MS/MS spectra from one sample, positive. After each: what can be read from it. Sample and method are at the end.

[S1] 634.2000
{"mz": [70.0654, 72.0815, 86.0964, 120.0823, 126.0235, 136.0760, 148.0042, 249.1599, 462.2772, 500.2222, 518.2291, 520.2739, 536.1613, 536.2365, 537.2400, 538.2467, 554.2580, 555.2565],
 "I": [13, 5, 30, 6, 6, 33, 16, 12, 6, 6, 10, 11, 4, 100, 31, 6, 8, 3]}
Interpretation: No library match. No confident formula. Low-mass fragments fit 86.0964 C5H12N+, 72.0815 C4H10N+, 70.0654 C4H8N+. It comes off at 3.4 min.

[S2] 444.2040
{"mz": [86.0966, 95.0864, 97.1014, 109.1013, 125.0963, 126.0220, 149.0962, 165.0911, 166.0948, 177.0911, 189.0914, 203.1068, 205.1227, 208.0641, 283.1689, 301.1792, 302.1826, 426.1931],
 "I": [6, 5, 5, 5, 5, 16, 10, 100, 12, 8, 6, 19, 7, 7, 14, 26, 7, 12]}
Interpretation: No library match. No confident formula. Precursor loses H2O to 426.1931. Low-mass fragments fit 109.1013 C8H13+, 97.1014 C7H13+, 95.0864 C7H11+, 86.0966 C5H12N+. It comes off at 3.4 min.

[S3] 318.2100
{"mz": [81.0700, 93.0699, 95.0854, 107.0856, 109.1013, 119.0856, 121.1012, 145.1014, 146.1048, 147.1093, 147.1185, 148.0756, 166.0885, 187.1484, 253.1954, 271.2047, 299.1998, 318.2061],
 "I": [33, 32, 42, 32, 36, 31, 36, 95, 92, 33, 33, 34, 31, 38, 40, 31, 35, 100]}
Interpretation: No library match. No confident formula. Low-mass fragments fit 109.1013 C8H13+, 107.0856 C8H11+, 95.0854 C7H11+, 93.0699 C7H9+, 81.0700 C6H9+. It comes off at 3.4 min.

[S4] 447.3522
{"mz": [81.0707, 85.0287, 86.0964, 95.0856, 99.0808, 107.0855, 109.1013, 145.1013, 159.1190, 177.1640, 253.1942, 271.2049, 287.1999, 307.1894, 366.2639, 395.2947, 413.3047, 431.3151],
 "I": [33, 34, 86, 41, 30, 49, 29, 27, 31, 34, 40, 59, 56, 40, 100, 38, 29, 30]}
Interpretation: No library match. No confident formula. Low-mass fragments fit 145.1013 C11H13+, 109.1013 C8H13+, 107.0855 C8H11+, 95.0856 C7H11+, 86.0964 C5H12N+, 85.0287 C4H5O2+, 81.0707 C6H9+. It comes off at 3.4 min.

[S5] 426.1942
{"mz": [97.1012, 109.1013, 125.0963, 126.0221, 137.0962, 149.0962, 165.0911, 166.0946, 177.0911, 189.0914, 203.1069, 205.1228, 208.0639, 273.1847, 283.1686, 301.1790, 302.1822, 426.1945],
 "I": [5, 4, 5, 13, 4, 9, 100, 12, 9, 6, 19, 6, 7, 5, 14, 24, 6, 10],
 "annotation": ["C7H13+", "C8H13+", "C8H13O+", "C2H8NO3S+", "", "C10H13O+", "C10H13O2+", "", "C11H13O2+", "C12H13O2+", "C13H15O2+", "C13H17O2+", "C7H14NO4S+", "C18H25O2+ loss of C3H7NO4S", "C19H23O2+ loss of C2H9NO4S", "C19H25O3+ loss of C2H7NO3S", "", "C21H32NO6S+ (precursor)"]}
Interpretation: Likely formula C21H31NO6S ([M+H]+, ion C21H32NO6S+). Estimated probability 0.83. It comes off at 3.4 min.

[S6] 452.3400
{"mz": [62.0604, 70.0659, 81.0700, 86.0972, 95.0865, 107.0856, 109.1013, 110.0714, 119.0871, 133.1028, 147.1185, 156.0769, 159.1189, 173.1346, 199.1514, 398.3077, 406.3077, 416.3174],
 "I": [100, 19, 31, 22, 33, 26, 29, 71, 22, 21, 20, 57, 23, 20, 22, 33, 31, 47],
 "annotation": ["C2H8NO+", "C4H8N+", "C6H9+", "C5H12N+", "C7H11+", "C8H11+", "C8H13+", "", "", "", "", "", "", "", "", "C26H40NO2+ loss of 3 H2O", "", "C26H42NO3+ loss of 2 H2O"]}
Interpretation: Best ion formula, uncertain: C26H46NO5+. Estimated probability 0.68. It comes off at 3.5 min.
Possible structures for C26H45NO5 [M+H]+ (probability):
  0.11 CC(CCC(=O)NCCO)C1CCC2C3C(O)C(O)C4CC(O)CCC4(C)C3CCC12C (in silico)
  0.89 something else

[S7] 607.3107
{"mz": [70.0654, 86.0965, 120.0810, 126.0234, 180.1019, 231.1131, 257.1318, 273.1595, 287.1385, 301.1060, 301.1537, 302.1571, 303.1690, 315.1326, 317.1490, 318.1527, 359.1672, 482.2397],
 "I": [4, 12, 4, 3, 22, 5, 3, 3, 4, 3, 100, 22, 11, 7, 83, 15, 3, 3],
 "annotation": ["", "C5H12N+", "C8H10N+", "", "C10H14NO2+", "C13H15N2O2+", "", "", "", "", "C17H21N2O3+", "", "", "", "C17H21N2O4+", "", "", ""]}
Interpretation: Likely formula C33H42N4O7 ([M+H]+, ion C33H43N4O7+). Likely class: Tetrapyrroles and derivatives. Estimated probability 0.74. It comes off at 3.5 min.

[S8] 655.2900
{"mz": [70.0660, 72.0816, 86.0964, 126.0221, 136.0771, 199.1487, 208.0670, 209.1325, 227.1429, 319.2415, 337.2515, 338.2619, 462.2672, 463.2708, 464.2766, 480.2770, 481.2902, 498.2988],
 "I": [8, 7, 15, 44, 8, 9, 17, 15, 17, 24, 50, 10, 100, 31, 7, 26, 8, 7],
 "annotation": ["C4H8N+", "C4H10N+", "C5H12N+", "C2H8NO3S+", "", "C15H19+", "", "", "C16H19O+", "", "", "", "", "", "", "", "", ""]}
Interpretation: Likely formula C28H47NO11S2 ([M+NH4]+, ion C28H51N2O11S2+). Likely class: Steroids and steroid derivatives. Estimated probability 0.75. It comes off at 3.4 min.

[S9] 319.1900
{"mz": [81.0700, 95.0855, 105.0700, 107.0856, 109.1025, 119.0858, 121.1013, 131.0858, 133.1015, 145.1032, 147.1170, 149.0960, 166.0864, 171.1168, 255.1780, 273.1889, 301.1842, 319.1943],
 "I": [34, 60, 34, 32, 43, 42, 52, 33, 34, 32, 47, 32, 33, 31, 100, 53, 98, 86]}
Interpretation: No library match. No confident formula. Low-mass fragments fit 171.1168 C13H15+, 147.1170 C11H15+, 133.1015 C10H13+, 131.0858 C10H11+, 121.1013 C9H13+, 119.0858 C9H11+, 109.1025 C8H13+, 107.0856 C8H11+, 105.0700 C8H9+, 95.0855 C7H11+, 81.0700 C6H9+. It comes off at 3.5 min.

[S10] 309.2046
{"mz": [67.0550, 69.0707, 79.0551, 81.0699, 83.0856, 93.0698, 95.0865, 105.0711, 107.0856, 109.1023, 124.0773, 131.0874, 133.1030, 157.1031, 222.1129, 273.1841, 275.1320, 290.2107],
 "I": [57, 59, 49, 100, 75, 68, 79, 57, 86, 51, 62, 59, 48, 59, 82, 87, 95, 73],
 "annotation": ["C5H7+", "C5H9+", "C6H7+", "C6H9+", "C6H11+", "C7H9+", "C7H11+", "C8H9+", "C8H11+", "C8H13+", "", "", "", "", "", "C18H25O2+ loss of 2 H2O", "", ""]}
Interpretation: Best ion formula, uncertain: C18H29O4+. Estimated probability 0.79. It comes off at 3.5 min.

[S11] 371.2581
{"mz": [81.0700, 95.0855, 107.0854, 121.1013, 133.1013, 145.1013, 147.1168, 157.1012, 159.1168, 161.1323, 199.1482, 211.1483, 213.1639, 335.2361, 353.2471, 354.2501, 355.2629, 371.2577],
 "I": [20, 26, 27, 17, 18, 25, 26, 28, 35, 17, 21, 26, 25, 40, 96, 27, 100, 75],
 "annotation": ["C6H9+", "C7H11+", "C8H11+", "C9H13+", "C10H13+", "C11H13+", "C11H15+", "C12H13+", "C12H15+", "C12H17+", "C15H19+ loss of C9H16O3", "C16H19+ loss of C8H16O3", "C16H21+ loss of C8H14O3", "C24H31O+ loss of 2 H2O", "C24H33O2+ loss of H2O", "", "", "C24H35O3+ (precursor)"]}
Interpretation: The ion is C24H35O3+. Likely class: Steroids and steroid derivatives. May be an in-source fragment. Estimated probability 1.00. It comes off at 3.5 min.

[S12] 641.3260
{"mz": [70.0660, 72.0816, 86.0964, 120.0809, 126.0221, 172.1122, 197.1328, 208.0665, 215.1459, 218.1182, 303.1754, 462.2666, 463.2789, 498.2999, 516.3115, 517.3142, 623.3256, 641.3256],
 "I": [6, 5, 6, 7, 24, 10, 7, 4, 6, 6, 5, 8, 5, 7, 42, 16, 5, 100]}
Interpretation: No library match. No confident formula. Low-mass fragments fit 172.1122 C12H14N+, 120.0809 C8H10N+, 86.0964 C5H12N+, 72.0816 C4H10N+, 70.0660 C4H8N+. It comes off at 3.4 min.

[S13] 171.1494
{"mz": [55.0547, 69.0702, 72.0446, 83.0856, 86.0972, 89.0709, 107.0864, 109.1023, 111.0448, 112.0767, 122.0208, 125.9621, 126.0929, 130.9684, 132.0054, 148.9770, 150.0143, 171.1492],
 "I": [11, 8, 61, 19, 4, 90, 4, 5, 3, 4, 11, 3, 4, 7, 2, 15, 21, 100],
 "annotation": ["C4H7+ loss of C5H12N2O", "C5H9+ loss of C4H10N2O", "C3H6NO+ loss of C6H13N", "C6H11+ loss of C3H8N2O", "C5H12N+ loss of C4H7NO", "C3H9N2O+ loss of C6H10", "C8H11+ loss of CH8N2O", "C8H13+ loss of CH6N2O", "", "C6H10NO+ loss of C3H9N", "", "", "", "", "", "", "", "C9H19N2O+ (precursor)"]}
Interpretation: [M+H]+ of C9H18N2O; best candidate, uncertain: 3-Cyclohexyl-1,1-dimethylurea, CN(C)C(=O)NC1CCCCC1. Estimated probability 0.62. It comes off at 3.6 min.
Possible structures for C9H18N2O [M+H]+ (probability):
  0.62 3-Cyclohexyl-1,1-dimethylurea, CN(C)C(=O)NC1CCCCC1
  0.38 something else

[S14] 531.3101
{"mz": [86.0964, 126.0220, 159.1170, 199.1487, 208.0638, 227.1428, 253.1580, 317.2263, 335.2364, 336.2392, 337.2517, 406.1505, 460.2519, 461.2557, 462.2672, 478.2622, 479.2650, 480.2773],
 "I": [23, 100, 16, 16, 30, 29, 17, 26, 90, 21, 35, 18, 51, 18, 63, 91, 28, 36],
 "annotation": ["C5H12N+", "C2H8NO3S+", "C12H15+", "C15H19+", "C7H14NO4S+", "C16H19O+", "", "", "", "", "", "", "C26H38NO4S+ loss of H9NO3", "", "", "C26H40NO5S+ loss of 2 H2O + NH3", "", ""]}
Interpretation: Best ion formula, uncertain: C26H47N2O7S+. Another ion of the same compound would help confirm this. Estimated probability 0.61. It comes off at 3.5 min.

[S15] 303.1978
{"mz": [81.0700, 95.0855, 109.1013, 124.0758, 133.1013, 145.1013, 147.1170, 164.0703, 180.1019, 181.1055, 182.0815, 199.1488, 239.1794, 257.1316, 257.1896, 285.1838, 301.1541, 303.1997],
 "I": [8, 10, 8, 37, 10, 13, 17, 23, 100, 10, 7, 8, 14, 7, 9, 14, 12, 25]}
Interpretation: Best ion formula, uncertain: C19H27O3+. Some main peaks are unassigned, so the spectrum may be mixed. It comes off at 3.5 min.

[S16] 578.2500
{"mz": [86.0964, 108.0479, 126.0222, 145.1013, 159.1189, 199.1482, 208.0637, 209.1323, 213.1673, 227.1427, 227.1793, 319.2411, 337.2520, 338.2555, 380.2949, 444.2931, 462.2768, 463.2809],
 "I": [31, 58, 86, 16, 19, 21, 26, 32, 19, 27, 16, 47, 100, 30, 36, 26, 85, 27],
 "annotation": ["C5H12N+", "C3H10NOS+", "C2H8NO3S+", "C11H13+", "", "C15H19+", "C7H14NO4S+", "C16H17+", "C13H25S+", "C16H19O+", "C17H23+", "C24H31+", "C24H33O+", "", "", "C23H42NO7+ loss of C3H2O2S2", "", ""]}
Interpretation: Best ion formula, uncertain: C26H44NO9S2+. A better scan would help confirm this. Estimated probability 0.62. It comes off at 3.4 min.
Possible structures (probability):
  0.11 3-Sulfocholyltaurine, CC(CCC(=O)NCCS(=O)(=O)O)C1CCC2C3C(O)CC4CC(OS(=O)(=O)O)CCC4(C)C3CC(O)C12C as [M+H-H2O]+
  0.04 CC(CCC(=O)NCCS(=O)(=O)O)C1CCC2C3C(OS(=O)(=O)O)CC4CC(O)CCC4(C)C3CC(O)C12C as [M+H-H2O]+
  0.03 CC(CCC(=O)NCCS(=O)(=O)O)C1CCC2C3C(O)C=C4CC(OS(=O)(=O)O)CCC4(C)C3CCC12C as [M+H]+
  0.82 something else

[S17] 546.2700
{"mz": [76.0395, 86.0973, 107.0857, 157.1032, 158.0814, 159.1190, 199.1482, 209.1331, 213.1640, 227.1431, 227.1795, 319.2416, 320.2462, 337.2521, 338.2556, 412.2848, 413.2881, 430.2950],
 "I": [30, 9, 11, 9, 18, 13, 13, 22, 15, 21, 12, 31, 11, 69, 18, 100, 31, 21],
 "annotation": ["C2H6NO2+", "C5H12N+", "C8H11+", "", "C7H12NO3+", "C9H19S+", "C15H19+", "C16H17+", "C16H21+", "C16H19O+", "C17H23+", "C24H31+", "", "C24H33O+", "", "C23H42NO3S+ loss of C3H2O6", "", ""]}
Interpretation: Tentatively CC(CCC(=O)NCC(=O)O)C1CCC2C3C(O)CC4CC(OS(=O)(=O)O)CCC4(C)C3CC(O)C12C or a related isomer (C26H43NO9S, [M+H]+). Likely class: Steroids and steroid derivatives. Estimated probability 0.52. It comes off at 3.5 min.
Possible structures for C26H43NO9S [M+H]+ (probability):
  0.20 CC(CCC(=O)NCC(=O)O)C1CCC2C3C(O)CC4CC(OS(=O)(=O)O)CCC4(C)C3CC(O)C12C
  0.06 CC(CCC(=O)NCC(=O)O)C1CCC2C3C(OS(=O)(=O)O)CC4CC(O)CCC4(C)C3CC(O)C12C
  0.74 something else

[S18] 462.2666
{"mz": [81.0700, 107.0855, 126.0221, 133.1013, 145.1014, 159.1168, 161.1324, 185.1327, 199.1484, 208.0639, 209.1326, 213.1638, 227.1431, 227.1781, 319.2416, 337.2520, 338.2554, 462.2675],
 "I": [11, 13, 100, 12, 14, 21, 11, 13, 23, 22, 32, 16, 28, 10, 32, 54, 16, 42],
 "annotation": ["C6H9+", "C8H11+", "C2H8NO3S+", "C10H13+", "C11H13+", "C12H15+", "C12H17+", "C14H17+", "C15H19+", "C7H14NO4S+", "C16H17+", "C16H21+", "C16H19O+", "C17H23+", "C24H31+ loss of C2H9NO4S", "C24H33O+ loss of C2H7NO3S", "", "C26H40NO4S+ (precursor)"]}
Interpretation: Best ion formula, uncertain: C26H40NO4S+. Estimated probability 0.64. It comes off at 3.5 min.

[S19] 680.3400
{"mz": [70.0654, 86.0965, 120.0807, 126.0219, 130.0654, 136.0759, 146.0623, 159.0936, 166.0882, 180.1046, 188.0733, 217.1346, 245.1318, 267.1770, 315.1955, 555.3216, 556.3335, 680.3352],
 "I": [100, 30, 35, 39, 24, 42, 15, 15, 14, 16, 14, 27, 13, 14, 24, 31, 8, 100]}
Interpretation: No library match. No confident formula. Low-mass fragments fit 130.0654 C9H8N+, 120.0807 C8H10N+, 86.0965 C5H12N+, 70.0654 C4H8N+. It comes off at 3.4 min.

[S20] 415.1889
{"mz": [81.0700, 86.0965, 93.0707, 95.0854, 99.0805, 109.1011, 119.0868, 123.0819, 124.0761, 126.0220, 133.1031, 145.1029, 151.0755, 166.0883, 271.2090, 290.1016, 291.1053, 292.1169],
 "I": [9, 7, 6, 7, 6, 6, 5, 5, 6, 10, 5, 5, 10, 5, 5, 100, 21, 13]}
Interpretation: Best ion formula, uncertain: C22H32KO5+. Another ion of the same compound would help confirm this. Some main peaks are unassigned, so the spectrum may be mixed. It comes off at 3.5 min.

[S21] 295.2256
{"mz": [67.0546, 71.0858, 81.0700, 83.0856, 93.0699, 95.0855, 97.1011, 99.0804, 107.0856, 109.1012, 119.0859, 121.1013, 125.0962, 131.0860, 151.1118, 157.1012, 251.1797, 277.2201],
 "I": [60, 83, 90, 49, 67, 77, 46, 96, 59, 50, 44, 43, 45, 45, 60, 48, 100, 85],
 "annotation": ["C5H7+", "C5H11+", "C6H9+", "C6H11+", "C7H9+", "C7H11+", "C7H13+ loss of C11H18O3", "C6H11O+ loss of C12H20O2", "C8H11+ loss of C10H20O3", "C8H13+ loss of C10H18O3", "C9H11+ loss of C9H20O3", "C9H13+ loss of C9H18O3", "C8H13O+ loss of C10H18O2", "C10H11+ loss of C8H20O3", "C10H15O+ loss of C8H16O2", "C12H13+ loss of C6H18O3", "", ""]}
Interpretation: The ion is C18H31O3+. Estimated probability 0.98. It comes off at 3.5 min.

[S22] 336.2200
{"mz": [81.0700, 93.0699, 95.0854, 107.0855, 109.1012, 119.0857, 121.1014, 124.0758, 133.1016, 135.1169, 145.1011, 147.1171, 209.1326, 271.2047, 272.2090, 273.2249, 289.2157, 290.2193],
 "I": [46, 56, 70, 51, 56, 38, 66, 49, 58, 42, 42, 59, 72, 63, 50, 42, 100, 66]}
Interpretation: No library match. No confident formula. Low-mass fragments fit 147.1171 C11H15+, 145.1011 C11H13+, 135.1169 C10H15+, 133.1016 C10H13+, 121.1014 C9H13+, 119.0857 C9H11+, 109.1012 C8H13+, 107.0855 C8H11+, 95.0854 C7H11+, 93.0699 C7H9+, 81.0700 C6H9+. It comes off at 3.4 min.

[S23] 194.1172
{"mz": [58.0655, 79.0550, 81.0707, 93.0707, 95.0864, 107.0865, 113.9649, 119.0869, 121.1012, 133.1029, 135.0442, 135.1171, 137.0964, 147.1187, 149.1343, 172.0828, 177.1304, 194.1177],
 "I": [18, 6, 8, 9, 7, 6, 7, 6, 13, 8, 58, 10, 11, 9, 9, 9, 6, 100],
 "annotation": ["C3H8N+ loss of C8H8O2", "C6H7+ loss of C5H9NO2", "C6H9+ loss of C5H7NO2", "C7H9+ loss of C4H7NO2", "C7H11+ loss of C4H5NO2", "C8H11+ loss of C3H5NO2", "", "C9H11+ loss of C2H5NO2", "C9H13+ loss of C2H3NO2", "", "C8H7O2+ loss of C3H9N", "C10H15+ loss of CHNO2", "C9H13O+ loss of C2H3NO", "", "", "", "", "C11H16NO2+ (precursor)"]}
Interpretation: Likely formula C11H15NO2 ([M+H]+, ion C11H16NO2+). Estimated probability 0.82. It comes off at 3.5 min.

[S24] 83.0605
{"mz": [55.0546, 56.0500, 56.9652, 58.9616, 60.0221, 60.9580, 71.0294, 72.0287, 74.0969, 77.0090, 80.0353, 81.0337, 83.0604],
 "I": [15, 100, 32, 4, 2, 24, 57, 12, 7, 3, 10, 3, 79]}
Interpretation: The ion is C4H7N2+. A better scan would help confirm this. It comes off at 3.4 min.

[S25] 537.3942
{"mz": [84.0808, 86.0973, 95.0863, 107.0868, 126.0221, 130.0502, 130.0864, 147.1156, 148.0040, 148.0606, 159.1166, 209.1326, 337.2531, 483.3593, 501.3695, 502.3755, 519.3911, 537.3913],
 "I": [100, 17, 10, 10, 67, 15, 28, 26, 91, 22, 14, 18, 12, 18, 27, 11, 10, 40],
 "annotation": ["C5H10N+", "C5H12N+", "C7H11+", "C8H11+", "", "C5H8NO3+", "C6H12NO2+", "", "", "C5H10NO4+", "C12H15+", "C16H17+", "", "C30H47N2O3+ loss of 3 H2O", "C30H49N2O4+ loss of 2 H2O", "", "", "C30H53N2O6+ (precursor)"]}
Interpretation: Best ion formula, uncertain: C30H53N2O6+. Estimated probability 0.55. It comes off at 3.5 min.
Possible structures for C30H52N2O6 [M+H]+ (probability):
  0.07 Lys-CA, CC(CCC(=O)NC(CCCCN)C(=O)O)C1CCC2C3C(O)CC4CC(O)CCC4(C)C3CC(O)C12C
  0.07 Lys-bMCA, CC(CCC(=O)NC(CCCCN)C(=O)O)C1CCC2C3C(O)C(O)C4CC(O)CCC4(C)C3CCC12C (in silico)
  0.86 something else

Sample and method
Species: Mus musculus
Instrument: Q Exactive
Sample metadata: health: obstructive sleep apnea model; time: age 14.5 weeks; medium: high-fat diet; material: feces; genotype: Ldlr knockout; method: RPLC positive mode Q Exactive; treatment: intermittent hypoxia and hypercapnia
Dataset: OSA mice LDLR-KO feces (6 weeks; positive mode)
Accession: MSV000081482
